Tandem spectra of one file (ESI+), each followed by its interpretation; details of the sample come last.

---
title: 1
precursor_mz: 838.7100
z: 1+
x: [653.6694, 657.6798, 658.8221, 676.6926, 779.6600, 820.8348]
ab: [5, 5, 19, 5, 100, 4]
label: [null, null, null, "C45H90NO2+", "C47H89NO7+•", null]
Interpretation: Likely the lipid HexCer 44:2;O2 (C50H95NO8, [M+H]+). This scan alone may not settle the call. RT = 63.4 min

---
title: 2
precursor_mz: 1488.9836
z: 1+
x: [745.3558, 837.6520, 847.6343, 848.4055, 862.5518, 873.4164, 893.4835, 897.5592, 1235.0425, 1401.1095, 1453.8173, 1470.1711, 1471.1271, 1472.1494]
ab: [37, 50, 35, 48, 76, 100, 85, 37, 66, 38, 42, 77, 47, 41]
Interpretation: Ion formula probably C83H144NO17P2+. Some main peaks are unassigned, so the spectrum may be mixed. RT = 64.1 min

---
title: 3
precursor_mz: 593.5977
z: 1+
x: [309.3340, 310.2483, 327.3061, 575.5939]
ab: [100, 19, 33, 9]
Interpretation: Composition C38H77N2O2+; not identified further. This scan alone may not settle the call. Some main peaks are unassigned, so the spectrum may be mixed. RT = 62.8 min

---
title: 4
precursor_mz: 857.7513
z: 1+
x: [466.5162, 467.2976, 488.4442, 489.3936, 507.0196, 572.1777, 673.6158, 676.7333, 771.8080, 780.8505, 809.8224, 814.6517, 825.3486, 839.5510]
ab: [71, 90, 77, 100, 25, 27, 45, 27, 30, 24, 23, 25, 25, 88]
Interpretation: Ion formula probably C50H101N2O8+. This scan alone may not settle the call. RT = 63.6 min

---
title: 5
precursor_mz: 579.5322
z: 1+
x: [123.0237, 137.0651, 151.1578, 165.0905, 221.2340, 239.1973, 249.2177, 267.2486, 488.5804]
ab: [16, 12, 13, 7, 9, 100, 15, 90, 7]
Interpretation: Composition C37H71O4+; not identified further. This scan alone may not settle the call. RT = 63.4 min

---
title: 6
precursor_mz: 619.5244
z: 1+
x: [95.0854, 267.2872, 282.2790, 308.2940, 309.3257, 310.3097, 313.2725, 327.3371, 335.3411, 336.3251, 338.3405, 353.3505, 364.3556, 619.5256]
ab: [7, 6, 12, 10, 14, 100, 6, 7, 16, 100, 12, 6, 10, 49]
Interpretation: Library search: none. Ranked ion formulas (unconfirmed): C34H71N2O7+, score 0.33. Fragments with one fitting formula: 95.0854 C7H11+. RT = 63.6 min

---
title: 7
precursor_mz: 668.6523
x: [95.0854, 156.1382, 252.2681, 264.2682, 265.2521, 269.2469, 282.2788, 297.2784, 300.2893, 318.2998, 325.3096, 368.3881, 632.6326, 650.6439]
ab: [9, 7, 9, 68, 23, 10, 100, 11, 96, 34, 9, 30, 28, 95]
label: ["C7H11+", "C9H18NO+", "C17H34N+", "C18H34N+", "C18H33O+", "C17H33O2+", "C18H36NO+", "C19H37O2+", "C18H38NO2+", "C18H40NO3+", "C21H41O2+", "C24H50NO+", "C42H82NO2+", "C42H84NO3+"]
Interpretation: Likely the lipid Cer 42:0;O3 (C42H85NO4, [M+H]+). RT = 64.9 min

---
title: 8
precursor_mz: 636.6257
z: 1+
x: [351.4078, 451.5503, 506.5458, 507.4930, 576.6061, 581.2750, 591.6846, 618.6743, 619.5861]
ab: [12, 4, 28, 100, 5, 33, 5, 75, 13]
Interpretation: Ion formula probably C41H82NO3+. This scan alone may not settle the call. Some main peaks are unassigned, so the spectrum may be mixed. RT = 65.0 min

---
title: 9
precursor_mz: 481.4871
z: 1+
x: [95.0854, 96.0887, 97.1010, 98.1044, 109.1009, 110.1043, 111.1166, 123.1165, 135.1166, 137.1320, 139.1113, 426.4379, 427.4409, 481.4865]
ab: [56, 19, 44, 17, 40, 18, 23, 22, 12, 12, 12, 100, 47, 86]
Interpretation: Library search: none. No confident formula. Fragments with one fitting formula: 137.1320 C10H17+, 135.1166 C10H15+, 123.1165 C9H15+, 111.1166 C8H15+, 109.1009 C8H13+, 97.1010 C7H13+, 95.0854 C7H11+. RT = 64.0 min

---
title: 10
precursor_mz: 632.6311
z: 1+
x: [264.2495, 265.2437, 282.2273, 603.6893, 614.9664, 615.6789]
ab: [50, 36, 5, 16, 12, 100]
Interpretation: Composition C42H82NO2+; not identified further. This scan alone may not settle the call. Some main peaks are unassigned, so the spectrum may be mixed. RT = 63.5 min

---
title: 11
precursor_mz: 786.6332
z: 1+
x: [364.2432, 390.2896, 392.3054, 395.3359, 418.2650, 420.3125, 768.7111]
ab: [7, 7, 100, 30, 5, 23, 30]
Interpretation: A weak lead: PE O-40:2, C45H88NO7P, [M+H]+. This scan alone may not settle the call. RT = 64.6 min

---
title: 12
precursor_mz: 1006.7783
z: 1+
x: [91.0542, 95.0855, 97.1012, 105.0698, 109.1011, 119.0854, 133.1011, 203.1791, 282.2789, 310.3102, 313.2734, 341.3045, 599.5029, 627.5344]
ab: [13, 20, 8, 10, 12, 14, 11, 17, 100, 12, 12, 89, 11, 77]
label: ["C7H7+", "C7H11+", "C7H13+", "C8H9+", "C8H13+", "C9H11+", "C10H13+", "C15H23+", "C18H36NO+", "C20H40NO+", "C19H37O3+", "C21H41O3+", "C39H67O4+", "C41H71O4+"]
Interpretation: Ion formula probably C59H109NO9P+. RT = 64.9 min.
Structure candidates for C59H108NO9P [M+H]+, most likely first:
  CCCCCC=CCC=CCC=CCC=CCCCC(=O)OC(COC(=O)CCCCCCCCCCCCCCCCC)COP(=O)(O)OCCNC(=O)CCCCCCCCCCCCCCC 25%
  CCCCCC=CCC=CCC=CCC=CCCCC(=O)OCC(COP(=O)(O)OCCNC(=O)CCCCCCCCCCCCCCC)OC(=O)CCCCCCCCCCCCCCCCC 20%
  something else 55%

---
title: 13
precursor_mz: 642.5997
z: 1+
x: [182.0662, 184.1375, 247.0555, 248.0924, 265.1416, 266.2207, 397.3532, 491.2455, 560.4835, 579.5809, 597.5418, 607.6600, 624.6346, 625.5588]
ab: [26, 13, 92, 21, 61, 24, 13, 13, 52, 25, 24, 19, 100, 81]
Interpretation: Ion formula probably C39H80NO5+. RT = 63.5 min

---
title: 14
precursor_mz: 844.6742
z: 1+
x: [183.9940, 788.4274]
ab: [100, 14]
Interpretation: Ion formula probably C48H95NO8P+. RT = 63.0 min

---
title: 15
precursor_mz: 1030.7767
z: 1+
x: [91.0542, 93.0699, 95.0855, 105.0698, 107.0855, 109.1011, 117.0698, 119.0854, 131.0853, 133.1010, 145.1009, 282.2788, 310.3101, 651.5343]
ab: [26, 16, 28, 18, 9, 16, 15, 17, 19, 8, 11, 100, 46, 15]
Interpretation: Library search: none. No confident formula. Fragments with one fitting formula: 145.1009 C11H13+, 133.1010 C10H13+, 131.0853 C10H11+, 119.0854 C9H11+, 117.0698 C9H9+, 109.1011 C8H13+, 107.0855 C8H11+, 105.0698 C8H9+, 95.0855 C7H11+, 93.0699 C7H9+, 91.0542 C7H7+. Often a marker: 91.0542 (benzyl or tropylium); isomers are possible. RT = 64.5 min

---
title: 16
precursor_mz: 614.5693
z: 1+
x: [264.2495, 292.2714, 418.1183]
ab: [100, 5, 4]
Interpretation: Ion formula probably C37H76NO5+. This scan alone may not settle the call. Some main peaks are unassigned, so the spectrum may be mixed. RT = 63.4 min

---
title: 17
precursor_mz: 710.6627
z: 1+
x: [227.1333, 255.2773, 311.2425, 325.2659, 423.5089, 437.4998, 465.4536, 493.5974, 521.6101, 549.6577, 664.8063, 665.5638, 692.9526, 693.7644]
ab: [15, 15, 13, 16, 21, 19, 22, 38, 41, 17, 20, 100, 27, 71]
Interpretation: Ion formula probably C44H88NO5+. Some main peaks are unassigned, so the spectrum may be mixed. RT = 65.6 min

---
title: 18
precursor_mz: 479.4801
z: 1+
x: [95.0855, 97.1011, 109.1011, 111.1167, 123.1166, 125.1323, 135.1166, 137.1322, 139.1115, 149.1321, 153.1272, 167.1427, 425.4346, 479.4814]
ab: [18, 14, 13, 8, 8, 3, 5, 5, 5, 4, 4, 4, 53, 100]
label: ["C7H11+", "C7H13+", "C8H13+", "C8H15+", "C9H15+", "C9H17+", "C10H15+", "C10H17+", "C9H15O+", "C11H17+", "C10H17O+", "C11H19O+", "C28H57O2+", "C32H63O2+ (precursor)"]
Interpretation: Ion formula probably C32H63O2+. RT = 63.9 min

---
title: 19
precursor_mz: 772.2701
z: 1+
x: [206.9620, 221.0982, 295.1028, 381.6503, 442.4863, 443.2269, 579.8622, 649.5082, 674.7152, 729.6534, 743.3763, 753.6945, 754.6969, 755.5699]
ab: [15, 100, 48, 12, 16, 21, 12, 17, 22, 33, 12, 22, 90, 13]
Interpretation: Reads as siloxane background ion. This scan alone may not settle the call. RT = 65.6 min

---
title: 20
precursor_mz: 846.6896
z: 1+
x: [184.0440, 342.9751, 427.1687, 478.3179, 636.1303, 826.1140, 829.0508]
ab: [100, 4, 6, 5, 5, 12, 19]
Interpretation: Ion formula probably C48H97NO8P+. RT = 64.9 min

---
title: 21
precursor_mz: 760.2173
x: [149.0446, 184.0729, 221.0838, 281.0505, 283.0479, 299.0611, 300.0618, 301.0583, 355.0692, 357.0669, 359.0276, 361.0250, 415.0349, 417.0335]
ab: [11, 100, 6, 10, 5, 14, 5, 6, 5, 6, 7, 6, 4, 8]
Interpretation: Reads as siloxane background ion. RT = 63.7 min

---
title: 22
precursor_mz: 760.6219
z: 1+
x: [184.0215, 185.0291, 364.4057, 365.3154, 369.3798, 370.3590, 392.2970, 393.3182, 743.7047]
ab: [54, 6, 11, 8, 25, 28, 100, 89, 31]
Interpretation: Composition C43H87NO7P+; not identified further. This scan alone may not settle the call. RT = 64.7 min

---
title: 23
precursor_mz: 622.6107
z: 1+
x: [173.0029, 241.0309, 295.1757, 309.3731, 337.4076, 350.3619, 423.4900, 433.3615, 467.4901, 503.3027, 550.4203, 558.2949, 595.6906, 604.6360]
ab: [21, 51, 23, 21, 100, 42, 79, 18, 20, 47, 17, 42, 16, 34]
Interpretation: Ion formula probably C40H80NO3+. This scan alone may not settle the call. Some main peaks are unassigned, so the spectrum may be mixed. RT = 64.0 min

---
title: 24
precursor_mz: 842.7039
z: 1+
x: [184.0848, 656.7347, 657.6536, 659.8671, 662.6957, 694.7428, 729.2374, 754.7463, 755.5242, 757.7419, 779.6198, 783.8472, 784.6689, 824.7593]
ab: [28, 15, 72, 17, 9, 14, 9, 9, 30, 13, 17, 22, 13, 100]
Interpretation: Ion formula probably C49H96NO9+. This ion alone may not settle the call. RT = 63.9 min

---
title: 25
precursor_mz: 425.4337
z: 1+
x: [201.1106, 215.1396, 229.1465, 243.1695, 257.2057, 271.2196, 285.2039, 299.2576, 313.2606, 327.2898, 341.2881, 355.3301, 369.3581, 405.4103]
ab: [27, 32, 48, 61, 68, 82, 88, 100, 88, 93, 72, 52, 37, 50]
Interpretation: Ion formula probably C28H57O2+. Some main peaks are unassigned, so the spectrum may be mixed. RT = 63.9 min

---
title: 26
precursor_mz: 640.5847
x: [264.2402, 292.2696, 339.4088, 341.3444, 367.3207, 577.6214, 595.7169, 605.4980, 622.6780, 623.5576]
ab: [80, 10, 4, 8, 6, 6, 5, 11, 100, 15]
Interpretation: Ion formula probably C39H78NO5+. Some main peaks are unassigned, so the spectrum may be mixed. RT = 63.5 min

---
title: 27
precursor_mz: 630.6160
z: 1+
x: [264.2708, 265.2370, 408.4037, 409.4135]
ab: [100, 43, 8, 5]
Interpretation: Ion formula probably C42H80NO2+. RT = 63.0 min

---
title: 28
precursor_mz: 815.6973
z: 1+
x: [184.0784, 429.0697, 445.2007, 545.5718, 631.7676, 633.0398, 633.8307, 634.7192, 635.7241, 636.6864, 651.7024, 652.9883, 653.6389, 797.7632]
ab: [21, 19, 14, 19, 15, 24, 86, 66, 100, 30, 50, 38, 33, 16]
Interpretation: Ion formula probably C47H96N2O6P+. RT = 62.9 min

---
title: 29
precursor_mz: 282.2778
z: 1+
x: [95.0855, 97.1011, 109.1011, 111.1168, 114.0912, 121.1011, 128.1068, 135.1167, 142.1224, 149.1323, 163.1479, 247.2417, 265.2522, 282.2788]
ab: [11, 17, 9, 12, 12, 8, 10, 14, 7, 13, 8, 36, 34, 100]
label: ["C7H11+", "C7H13+", "C8H13+", "C8H15+", "C6H12NO+", "C9H13+", "C7H14NO+", "C10H15+", "C8H16NO+", "C11H17+", null, "C18H31+", "C18H33O+", "C18H36NO+ (precursor)"]
Interpretation: A weak lead: FA 18:1 amide, C18H35NO, [M+H]+. RT = 64.7 min

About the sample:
Species: Mus musculus
Acquired on: LTQ Orbitrap Velos
Time: 4 days
Method: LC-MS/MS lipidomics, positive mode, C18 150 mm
Extract: MPLEx chloroform/methanol, lipid phase
Strain: C57BL/6J
Treatment: mock (PBS)
Material: brain cortex
Study: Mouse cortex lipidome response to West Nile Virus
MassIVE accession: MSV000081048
